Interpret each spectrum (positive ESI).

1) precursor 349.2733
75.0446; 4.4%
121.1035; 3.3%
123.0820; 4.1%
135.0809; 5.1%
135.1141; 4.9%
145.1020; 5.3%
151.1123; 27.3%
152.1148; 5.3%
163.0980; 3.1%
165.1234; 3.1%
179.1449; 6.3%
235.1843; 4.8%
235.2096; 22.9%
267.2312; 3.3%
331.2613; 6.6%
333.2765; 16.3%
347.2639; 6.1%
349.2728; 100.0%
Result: Composition C22H37O3+; not identified further. RT 427 s.

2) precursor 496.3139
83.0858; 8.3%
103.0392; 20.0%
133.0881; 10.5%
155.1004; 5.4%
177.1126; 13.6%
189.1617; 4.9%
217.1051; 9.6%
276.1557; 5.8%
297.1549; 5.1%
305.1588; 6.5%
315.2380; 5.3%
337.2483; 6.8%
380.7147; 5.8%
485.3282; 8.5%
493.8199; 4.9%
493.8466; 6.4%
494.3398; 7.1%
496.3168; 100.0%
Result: Fragments with one fitting formula: 103.0392 C4H7O3+, 83.0858 C6H11+. No formula scored well. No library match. RT 441 s.

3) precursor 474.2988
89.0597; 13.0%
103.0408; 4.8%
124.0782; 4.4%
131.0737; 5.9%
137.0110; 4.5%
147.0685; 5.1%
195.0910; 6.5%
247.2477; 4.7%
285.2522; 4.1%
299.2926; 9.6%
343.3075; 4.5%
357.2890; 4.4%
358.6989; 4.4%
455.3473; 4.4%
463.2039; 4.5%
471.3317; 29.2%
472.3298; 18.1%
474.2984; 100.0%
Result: Best ion formula, uncertain: C29H41NNaO3+. This ion alone may not settle the call. RT 443 s.

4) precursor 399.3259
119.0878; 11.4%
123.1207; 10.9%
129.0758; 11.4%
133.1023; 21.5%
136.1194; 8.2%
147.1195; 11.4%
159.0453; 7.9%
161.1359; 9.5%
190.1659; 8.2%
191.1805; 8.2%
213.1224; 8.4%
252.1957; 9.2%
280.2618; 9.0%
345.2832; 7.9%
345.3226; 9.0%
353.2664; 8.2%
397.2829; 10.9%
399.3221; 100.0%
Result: No formula scored well. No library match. RT 430 s.

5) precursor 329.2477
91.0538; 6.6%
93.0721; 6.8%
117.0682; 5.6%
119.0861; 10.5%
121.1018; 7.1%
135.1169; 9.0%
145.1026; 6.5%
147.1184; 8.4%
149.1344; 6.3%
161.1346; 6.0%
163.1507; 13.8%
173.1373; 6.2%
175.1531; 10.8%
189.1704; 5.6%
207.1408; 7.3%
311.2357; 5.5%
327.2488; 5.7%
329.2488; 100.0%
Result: Composition C22H33O2+; not identified further. RT 427 s.

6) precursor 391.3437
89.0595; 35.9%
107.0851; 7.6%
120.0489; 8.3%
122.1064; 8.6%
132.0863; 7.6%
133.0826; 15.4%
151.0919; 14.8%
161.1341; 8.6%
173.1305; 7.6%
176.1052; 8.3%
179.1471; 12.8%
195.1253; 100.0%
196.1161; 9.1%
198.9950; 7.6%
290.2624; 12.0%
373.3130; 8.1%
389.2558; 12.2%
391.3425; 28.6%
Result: Best ion formula, uncertain: C22H47O5+. A better scan would help confirm this. Much of the strong signal is not assigned to this ion. RT 437 s.

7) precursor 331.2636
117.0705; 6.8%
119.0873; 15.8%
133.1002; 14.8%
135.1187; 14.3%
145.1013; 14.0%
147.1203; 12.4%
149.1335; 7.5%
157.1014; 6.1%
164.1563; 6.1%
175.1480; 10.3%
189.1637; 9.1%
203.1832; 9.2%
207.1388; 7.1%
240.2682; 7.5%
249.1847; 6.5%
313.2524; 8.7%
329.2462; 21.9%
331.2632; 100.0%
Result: Composition C22H35O2+; not identified further. A better scan would help confirm this. RT 439 s.

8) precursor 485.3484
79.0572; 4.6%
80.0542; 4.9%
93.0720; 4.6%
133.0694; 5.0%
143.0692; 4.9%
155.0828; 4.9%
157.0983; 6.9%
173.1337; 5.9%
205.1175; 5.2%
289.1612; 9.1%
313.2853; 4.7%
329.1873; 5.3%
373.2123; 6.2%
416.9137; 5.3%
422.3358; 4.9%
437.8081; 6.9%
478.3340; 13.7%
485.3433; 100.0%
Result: Fragments with one fitting formula: 173.1337 C13H17+. No formula scored well. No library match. RT 443 s.

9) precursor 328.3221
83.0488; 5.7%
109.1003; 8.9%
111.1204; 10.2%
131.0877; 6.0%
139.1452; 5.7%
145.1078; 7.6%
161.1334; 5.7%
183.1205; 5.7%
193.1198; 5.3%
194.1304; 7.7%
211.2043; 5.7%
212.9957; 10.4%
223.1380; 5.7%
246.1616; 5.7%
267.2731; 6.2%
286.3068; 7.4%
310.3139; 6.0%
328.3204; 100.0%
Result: Composition C20H42NO2+; not identified further. A better scan would help confirm this. RT 444 s.

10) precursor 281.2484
83.0867; 55.7% C6H11+
97.1020; 63.1% C7H13+
109.0996; 20.9%
111.1174; 54.2% C8H15+
119.0886; 18.6%
125.0971; 19.2% C8H13O+
125.1343; 28.5%
133.1016; 29.2%
151.1139; 28.3%
165.1279; 29.6% C11H17O+
175.1485; 20.5%
179.1457; 19.2%
193.1580; 25.5%
207.1707; 20.9%
245.2265; 61.6% C18H29+
263.2378; 100.0% C18H31O+
264.2388; 33.5%
281.2456; 49.2% C18H33O2+ (precursor)
Result: Likely formula C18H32O2 ([M+H]+, ion C18H33O2+). Likely class: Fatty Acyls. RT 437 s.

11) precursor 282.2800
81.0709; 5.6% C6H9+
83.0864; 5.5% C6H11+
95.0851; 3.0% C7H11+
97.1015; 9.2% C7H13+
100.0776; 7.5%
111.0826; 3.5%
111.1174; 6.9% C8H15+
114.0911; 6.5% C6H12NO+
121.1014; 3.4% C9H13+
125.0976; 2.8% C8H13O+
128.1070; 4.0% C7H14NO+
135.1183; 6.1% C10H15+
149.1347; 5.4%
156.1378; 3.5%
170.1519; 2.8%
247.2439; 11.0% C18H31+
265.2532; 17.8% C18H33O+
282.2799; 100.0% C18H36NO+ (precursor)
Result: A weak lead: FA 18:1 amide, C18H35NO, [M+H]+. RT 431 s.

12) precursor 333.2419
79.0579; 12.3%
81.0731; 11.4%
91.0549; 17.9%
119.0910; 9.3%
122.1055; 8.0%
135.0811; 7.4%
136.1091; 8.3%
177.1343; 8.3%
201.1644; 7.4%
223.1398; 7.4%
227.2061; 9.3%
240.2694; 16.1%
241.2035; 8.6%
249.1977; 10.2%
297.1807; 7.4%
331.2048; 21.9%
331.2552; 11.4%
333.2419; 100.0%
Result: Best ion formula, uncertain: C19H34NaO3+. This ion alone may not settle the call. RT 434 s.

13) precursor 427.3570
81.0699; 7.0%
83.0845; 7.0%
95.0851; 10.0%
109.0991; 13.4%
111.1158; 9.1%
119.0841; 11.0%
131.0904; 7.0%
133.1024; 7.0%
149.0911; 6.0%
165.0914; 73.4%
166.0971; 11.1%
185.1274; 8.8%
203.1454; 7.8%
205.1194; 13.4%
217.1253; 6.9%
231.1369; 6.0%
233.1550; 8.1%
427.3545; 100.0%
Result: Fragments with one fitting formula: 81.0699 C6H9+. No formula scored well. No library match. RT 446 s.

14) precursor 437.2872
83.0867; 10.0% C6H11+
98.9850; 82.6%
111.1190; 6.1%
123.0832; 5.9%
123.1191; 5.9%
133.1021; 6.2%
135.1142; 10.8%
145.0980; 5.7%
150.1364; 8.3%
179.1126; 6.1%
267.1678; 7.2%
282.0587; 5.1%
293.7206; 5.9%
297.9658; 5.7%
377.2689; 24.6% C21H38NaO4+
417.2997; 6.2%
435.2817; 13.8%
437.2867; 100.0% C23H42NaO6+ (precursor)
Result: Likely formula C23H42O6 ([M+Na]+, ion C23H42NaO6+). A better scan would help confirm this. RT 444 s.
Chance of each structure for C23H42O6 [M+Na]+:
CCCCCCCCCCCCCCC(OC(C)=O)C(COC(C)=O)OC(C)=O (in silico) 6%
methyl 9,10-diacetyloxyoctadecanoate, CCCCCCCCC(OC(C)=O)C(CCCCCCCC(=O)OC)OC(C)=O 4%
none of these 90%

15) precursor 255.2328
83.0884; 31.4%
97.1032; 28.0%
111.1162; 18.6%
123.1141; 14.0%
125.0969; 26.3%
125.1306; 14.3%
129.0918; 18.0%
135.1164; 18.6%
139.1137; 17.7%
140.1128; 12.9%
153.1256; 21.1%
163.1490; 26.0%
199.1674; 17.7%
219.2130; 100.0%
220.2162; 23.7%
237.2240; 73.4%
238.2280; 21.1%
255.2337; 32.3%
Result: Composition C16H31O2+; not identified further. A better scan would help confirm this. RT 425 s.

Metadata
Source: Homo sapiens
Mass spectrometer: maXis
Study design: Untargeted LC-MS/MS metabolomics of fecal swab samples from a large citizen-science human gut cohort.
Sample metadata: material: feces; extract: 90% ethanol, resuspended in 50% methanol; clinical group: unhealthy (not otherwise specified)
Study: AmericanGut3K dataset
